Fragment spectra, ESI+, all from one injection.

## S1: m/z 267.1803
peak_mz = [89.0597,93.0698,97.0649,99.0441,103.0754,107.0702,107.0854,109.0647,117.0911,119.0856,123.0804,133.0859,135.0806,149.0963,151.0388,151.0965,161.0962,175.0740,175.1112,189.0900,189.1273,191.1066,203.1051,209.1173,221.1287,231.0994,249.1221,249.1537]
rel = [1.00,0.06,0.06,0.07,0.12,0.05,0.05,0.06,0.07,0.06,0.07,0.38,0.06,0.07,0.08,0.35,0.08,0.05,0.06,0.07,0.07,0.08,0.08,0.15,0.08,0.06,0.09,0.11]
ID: Ranked ion formulas (unconfirmed): C12H27O6+ 0.52. Top candidate: [M+H]+ of C12H26O6. Assuming C12H27O6+: fragments: 151.0965 C6H15O4+, 149.0963 C10H13O+, 135.0806 C9H11O+, 133.0859 C6H13O3+, 123.0804 C8H11O+, 119.0856 C9H11+, 117.0911 C6H13O2+, 109.0647 C7H9O+, 107.0854 C8H11+, 107.0702 C4H11O3+, 103.0754 C5H11O2+, 99.0441 C5H7O2+, 97.0649 C6H9O+, 93.0698 C7H9+, 89.0597 C4H9O2+. RT 219 s.

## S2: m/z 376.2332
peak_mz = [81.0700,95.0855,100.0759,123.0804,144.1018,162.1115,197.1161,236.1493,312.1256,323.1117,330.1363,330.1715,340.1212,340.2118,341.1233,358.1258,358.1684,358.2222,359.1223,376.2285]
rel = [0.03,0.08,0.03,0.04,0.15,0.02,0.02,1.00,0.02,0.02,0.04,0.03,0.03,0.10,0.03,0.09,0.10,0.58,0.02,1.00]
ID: Mass differences fit H2O to 358.2222. Ranked ion formulas (unconfirmed): C18H34NO7+ 0.95. Top candidate: [M+H]+ of C18H33NO7. Assuming C18H34NO7+: fragment formulas: 358.2222 C18H32NO6+, 340.2118 C18H30NO5+, 236.1493 C10H22NO5+, 144.1018 C7H14NO2+, 95.0855 C7H11+. RT 220 s.

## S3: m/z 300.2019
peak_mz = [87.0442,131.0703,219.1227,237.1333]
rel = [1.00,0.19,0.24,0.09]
annotation = ["C4H7O2+","C6H11O3+","C10H19O5+ (C2H11NO2 lost)","C10H21O6+ (C2H9NO lost)"]
ID: Tentatively Hexaethylene glycol, OCCOCCOCCOCCOCCOCCO (C12H26O7, [M+NH4]+). RT 222 s.
Candidates for C12H26O7 [M+NH4]+, with the chance of each: Hexaethylene glycol, OCCOCCOCCOCCOCCOCCO, p=0.53; other, p=0.47

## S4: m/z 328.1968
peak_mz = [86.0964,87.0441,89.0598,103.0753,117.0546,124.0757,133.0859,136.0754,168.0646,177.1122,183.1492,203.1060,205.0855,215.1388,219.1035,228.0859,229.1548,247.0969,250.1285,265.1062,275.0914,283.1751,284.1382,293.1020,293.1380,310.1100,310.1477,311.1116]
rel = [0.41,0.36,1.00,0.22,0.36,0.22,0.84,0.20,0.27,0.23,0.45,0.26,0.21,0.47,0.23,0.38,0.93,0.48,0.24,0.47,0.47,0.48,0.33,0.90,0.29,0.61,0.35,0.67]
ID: Ion formula C13H30NO8+; adduct and structure open. A better scan would help confirm this. RT 223 s.

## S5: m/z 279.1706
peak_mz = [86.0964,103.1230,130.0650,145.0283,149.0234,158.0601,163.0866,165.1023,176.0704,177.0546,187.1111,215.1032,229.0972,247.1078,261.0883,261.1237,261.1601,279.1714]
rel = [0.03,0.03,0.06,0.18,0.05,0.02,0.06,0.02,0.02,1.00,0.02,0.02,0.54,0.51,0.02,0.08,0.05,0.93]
annotation = ["","","C9H8N+","C9H5O2+","C8H5O3+","","C9H11N2O+","","","C10H9O3+","","","","","","","C15H21N2O2+ (H2O lost)","C15H23N2O3+ precursor"]
ID: Tentatively Feruloylcadaverine, COc1cc(C=CC(=O)NCCCCCN)ccc1O or a related isomer (C15H22N2O3, [M+H]+). RT 224 s.
Candidates for C15H22N2O3 [M+H]+, with the chance of each: Feruloylcadaverine, COc1cc(C=CC(=O)NCCCCCN)ccc1O, p=0.26; other, p=0.74

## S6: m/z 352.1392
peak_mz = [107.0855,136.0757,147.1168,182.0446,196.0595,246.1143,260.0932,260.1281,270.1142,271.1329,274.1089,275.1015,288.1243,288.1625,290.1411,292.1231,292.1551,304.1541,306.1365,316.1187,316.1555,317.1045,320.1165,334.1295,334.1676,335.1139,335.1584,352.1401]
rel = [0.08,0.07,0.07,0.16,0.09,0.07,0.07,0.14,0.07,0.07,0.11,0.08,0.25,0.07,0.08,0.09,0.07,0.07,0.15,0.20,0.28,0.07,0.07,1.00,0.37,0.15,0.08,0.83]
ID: Ion formula C17H22NO7+; adduct and structure open. RT 225 s.

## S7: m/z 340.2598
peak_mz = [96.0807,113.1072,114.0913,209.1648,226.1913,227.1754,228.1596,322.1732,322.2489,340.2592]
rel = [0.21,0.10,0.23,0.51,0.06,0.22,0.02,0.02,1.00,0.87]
annotation = ["C6H10N+","C6H13N2+","C6H12NO+","C12H21N2O+","C12H24N3O+","C12H23N2O2+","","","C18H32N3O2+ (H2O lost)","C18H34N3O3+ precursor"]
ID: Likely O=C1CCCCCNC(=O)CCCCCNC(=O)CCCCCN1 (C18H33N3O3, [M+H]+). Likely class: Lactams. RT 225 s.
Candidates for C18H33N3O3 [M+H]+, with the chance of each: O=C1CCCCCNC(=O)CCCCCNC(=O)CCCCCN1, p=0.75; other, p=0.25

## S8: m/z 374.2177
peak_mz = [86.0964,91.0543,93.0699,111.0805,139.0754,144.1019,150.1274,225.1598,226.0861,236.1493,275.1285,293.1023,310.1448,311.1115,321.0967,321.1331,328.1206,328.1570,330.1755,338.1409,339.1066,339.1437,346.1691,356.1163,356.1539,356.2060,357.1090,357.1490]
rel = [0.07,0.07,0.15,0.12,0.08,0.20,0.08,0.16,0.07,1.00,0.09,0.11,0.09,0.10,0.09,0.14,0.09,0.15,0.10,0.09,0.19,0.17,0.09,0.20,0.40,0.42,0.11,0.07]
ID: Mass differences fit H2O to 356.2060. Fragments with one fitting formula: 150.1274 C10H16N+, 144.1019 C7H14NO2+, 139.0754 C8H11O2+, 111.0805 C7H11O+, 93.0699 C7H9+, 91.0543 C7H7+, 86.0964 C5H12N+. RT 228 s.

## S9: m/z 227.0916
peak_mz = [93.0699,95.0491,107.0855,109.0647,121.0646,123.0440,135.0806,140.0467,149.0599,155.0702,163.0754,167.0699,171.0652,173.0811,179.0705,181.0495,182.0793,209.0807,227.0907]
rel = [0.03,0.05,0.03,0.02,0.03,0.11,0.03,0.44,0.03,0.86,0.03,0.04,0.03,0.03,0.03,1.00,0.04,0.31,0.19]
annotation = ["","C6H7O+","","","","C7H7O2+","","C7H8O3+•","","C8H11O3+ (C3H4O2 lost)","","C9H11O3+ (C2H4O2 lost)","","","","C9H9O4+ (C2H6O lost)","","C11H13O4+ (H2O lost)","C11H15O5+ precursor"]
ID: Tentatively COc1cc(C(=O)CCO)cc(OC)c1O or a related isomer (C11H14O5, [M+H]+). Likely class: Organooxygen compounds. RT 228 s.
Candidates for C11H14O5 [M+H]+, with the chance of each: COc1cc(C(=O)CCO)cc(OC)c1O, p=0.40; other, p=0.60

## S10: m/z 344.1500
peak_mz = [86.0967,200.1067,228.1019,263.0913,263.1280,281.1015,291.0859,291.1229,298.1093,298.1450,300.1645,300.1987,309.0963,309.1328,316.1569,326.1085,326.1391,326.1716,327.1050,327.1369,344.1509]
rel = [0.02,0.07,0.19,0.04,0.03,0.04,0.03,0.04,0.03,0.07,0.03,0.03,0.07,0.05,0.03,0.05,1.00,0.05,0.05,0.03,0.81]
annotation = ["","C13H14NO+","C14H14NO2+","","","","","C16H19O5+ (C3H3N lost)","","","","","","","","","C19H20NO4+ (H2O lost)","","","","C19H22NO5+ precursor"]
ID: Tentative composition C19H22NO5+. RT 229 s.

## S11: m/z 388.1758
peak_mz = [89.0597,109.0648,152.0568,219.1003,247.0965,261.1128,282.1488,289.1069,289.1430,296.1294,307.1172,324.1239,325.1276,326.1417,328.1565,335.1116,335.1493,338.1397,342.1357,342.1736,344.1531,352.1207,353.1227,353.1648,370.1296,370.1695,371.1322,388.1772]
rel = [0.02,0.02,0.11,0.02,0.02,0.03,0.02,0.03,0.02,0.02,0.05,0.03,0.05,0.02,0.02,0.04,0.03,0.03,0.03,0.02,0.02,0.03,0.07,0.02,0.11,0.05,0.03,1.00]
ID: Fragments with one fitting formula: 109.0648 C7H9O+, 89.0597 C4H9O2+. Possible markers: 89.0597 (polyethylene glycol unit). RT 230 s.

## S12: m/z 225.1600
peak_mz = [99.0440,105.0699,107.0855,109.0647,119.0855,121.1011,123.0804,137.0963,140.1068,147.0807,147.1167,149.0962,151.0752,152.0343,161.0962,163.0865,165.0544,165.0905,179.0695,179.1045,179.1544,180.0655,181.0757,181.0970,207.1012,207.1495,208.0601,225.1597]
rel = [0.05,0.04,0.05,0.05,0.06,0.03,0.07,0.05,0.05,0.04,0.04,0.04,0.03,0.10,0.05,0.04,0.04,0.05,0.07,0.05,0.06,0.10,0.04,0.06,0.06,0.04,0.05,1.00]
annotation = ["C5H7O2+","C8H9+","C8H11+","C7H9O+","C9H11+","","C8H11O+","C9H13O+ (C3H8N2O lost)","C8H14NO+ (C4H7NO lost)","C10H11O+ (C2H10N2O lost)","C11H15+ (CH6N2O2 lost)","C10H13O+ (C2H8N2O lost)","C9H11O2+ (C3H10N2 lost)","","C11H13O+ (CH8N2O lost)","C9H11N2O+ (C3H10O lost)","","C10H13O2+ (C2H8N2 lost)","","","C11H19N2+ (CH2O2 lost)","","","C9H13N2O2+ (C3H8 lost)","","C12H19N2O+ (H2O lost)","","C12H21N2O2+ precursor"]
ID: Likely formula C12H20N2O2 ([M+H]+, ion C12H21N2O2+). A better scan would help confirm this. RT 230 s.
Candidates for C12H20N2O2 [M+H]+, with the chance of each: 1-[4-(2-oxopyrrolidin-1-yl)butyl]pyrrolidin-2-one, O=C1CCCN1CCCCN1CCCC1=O, p=0.10; N-[4-[[(E)-but-2-enoyl]amino]butyl]but-2-enamide, CC=CC(=O)NCCCCNC(=O)C=CC, p=0.06; other, p=0.84

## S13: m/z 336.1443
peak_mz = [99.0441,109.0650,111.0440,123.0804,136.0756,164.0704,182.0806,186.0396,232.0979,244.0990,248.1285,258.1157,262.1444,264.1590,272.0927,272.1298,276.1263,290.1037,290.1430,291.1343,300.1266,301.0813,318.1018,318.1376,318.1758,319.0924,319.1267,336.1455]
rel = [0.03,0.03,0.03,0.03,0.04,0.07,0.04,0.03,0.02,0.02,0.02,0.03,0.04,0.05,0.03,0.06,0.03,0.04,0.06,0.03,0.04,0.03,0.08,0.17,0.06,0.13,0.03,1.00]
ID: Tentative composition C17H22NO6+. This spectrum alone may not be enough to confirm it. RT 231 s.

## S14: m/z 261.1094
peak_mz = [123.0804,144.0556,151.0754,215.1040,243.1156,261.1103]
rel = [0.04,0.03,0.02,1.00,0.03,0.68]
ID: Mass differences fit CH2O2 to 215.1040. RT 231 s.

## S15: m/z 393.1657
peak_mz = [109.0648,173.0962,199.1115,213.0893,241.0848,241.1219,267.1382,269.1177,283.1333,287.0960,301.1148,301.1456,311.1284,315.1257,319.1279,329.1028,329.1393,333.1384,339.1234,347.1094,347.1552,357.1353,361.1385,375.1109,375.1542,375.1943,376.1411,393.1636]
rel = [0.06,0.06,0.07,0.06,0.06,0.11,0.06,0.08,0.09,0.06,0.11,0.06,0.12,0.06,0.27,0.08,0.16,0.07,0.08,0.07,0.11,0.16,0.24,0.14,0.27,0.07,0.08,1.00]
annotation = ["C7H9O+","C12H13O+","C14H15O+","","C15H13O3+","C16H17O2+","C18H19O2+","C17H17O3+","C18H19O3+","","C13H19NO7+•","","","","C16H19N2O5+ (C3H6O2 lost)","C18H17O6+ (CH8N2O lost)","","","","","","","C18H21N2O6+ (CH4O lost)","","C19H23N2O6+ (H2O lost)","","","C19H25N2O7+ precursor"]
ID: Tentative composition C19H25N2O7+. A better scan would help confirm this. RT 232 s.

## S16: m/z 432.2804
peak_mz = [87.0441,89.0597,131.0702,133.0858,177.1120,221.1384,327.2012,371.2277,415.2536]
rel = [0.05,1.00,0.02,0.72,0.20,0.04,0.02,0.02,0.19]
annotation = ["C4H7O2+","C4H9O2+","","C6H13O3+","C8H17O4+","","","","C18H39O10+ (NH3 lost)"]
ID: Likely Nonaethylene glycol, OCCOCCOCCOCCOCCOCCOCCOCCOCCO (C18H38O10, [M+NH4]+). Likely class: Organooxygen compounds. RT 233 s.
Candidates for C18H38O10 [M+NH4]+, with the chance of each: Nonaethylene glycol, OCCOCCOCCOCCOCCOCCOCCOCCOCCO, p=0.88; other, p=0.12

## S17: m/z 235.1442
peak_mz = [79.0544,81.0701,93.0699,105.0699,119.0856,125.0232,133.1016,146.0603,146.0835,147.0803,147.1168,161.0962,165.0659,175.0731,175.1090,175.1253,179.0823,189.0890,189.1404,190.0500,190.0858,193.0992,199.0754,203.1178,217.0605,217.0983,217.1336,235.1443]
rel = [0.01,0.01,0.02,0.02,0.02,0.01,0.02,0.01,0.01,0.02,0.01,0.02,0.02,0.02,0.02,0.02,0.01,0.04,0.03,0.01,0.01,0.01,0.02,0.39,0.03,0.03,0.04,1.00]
annotation = ["","","","C8H9+","C9H11+","","C10H13+","","","C10H11O+ (C3H8N2O lost)","","C11H13O+ (C2H6N2O lost)","C8H9N2O2+ (C5H10 lost)","","","","","","","","","","","C12H15N2O+ (CH4O lost)","","","C13H17N2O+ (H2O lost)","C13H19N2O2+ precursor"]
ID: Tentative composition C13H19N2O2+. RT 235 s.

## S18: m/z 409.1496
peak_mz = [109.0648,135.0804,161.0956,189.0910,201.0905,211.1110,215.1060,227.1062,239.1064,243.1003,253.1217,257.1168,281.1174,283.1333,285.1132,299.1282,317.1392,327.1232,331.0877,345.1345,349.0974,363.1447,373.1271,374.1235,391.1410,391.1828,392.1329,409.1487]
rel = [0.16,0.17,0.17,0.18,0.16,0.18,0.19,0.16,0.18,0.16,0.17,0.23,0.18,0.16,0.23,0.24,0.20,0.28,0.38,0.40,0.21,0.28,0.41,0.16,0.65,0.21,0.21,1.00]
annotation = ["C7H9O+","C9H11O+","C11H13O+","C12H13O2+","C13H13O2+","C15H15O+","C14H15O2+","C15H15O2+","C16H15O2+","","C17H17O2+","C16H17O3+","C18H17O3+","C18H19O3+","","C18H19O4+","","C19H19O5+ (CH6O4 lost)","","","","C19H23O7+ (CH2O2 lost)","C20H21O7+ (2 H2O lost)","","","","","C20H25O9+ precursor"]
ID: Ion formula C20H25O9+; adduct and structure open. RT 237 s.

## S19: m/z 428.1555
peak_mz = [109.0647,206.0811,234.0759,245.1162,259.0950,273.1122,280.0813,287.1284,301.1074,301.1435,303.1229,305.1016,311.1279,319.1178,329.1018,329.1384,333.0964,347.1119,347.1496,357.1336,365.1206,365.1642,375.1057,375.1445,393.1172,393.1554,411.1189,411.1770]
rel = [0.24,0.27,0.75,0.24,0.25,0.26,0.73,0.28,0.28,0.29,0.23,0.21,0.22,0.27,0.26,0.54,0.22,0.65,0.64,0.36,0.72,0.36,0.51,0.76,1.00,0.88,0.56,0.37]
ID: Mass differences fit H2O + NH3 to 393.1172. Fragments with one fitting formula: 109.0647 C7H9O+. RT 237 s.

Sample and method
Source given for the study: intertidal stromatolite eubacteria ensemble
Mass spectrometer: Q Exactive
Site: S2
Method: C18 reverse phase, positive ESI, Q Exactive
Material: pool water (dissolved organic matter)
Setting: stromatolite barrage pool
Title: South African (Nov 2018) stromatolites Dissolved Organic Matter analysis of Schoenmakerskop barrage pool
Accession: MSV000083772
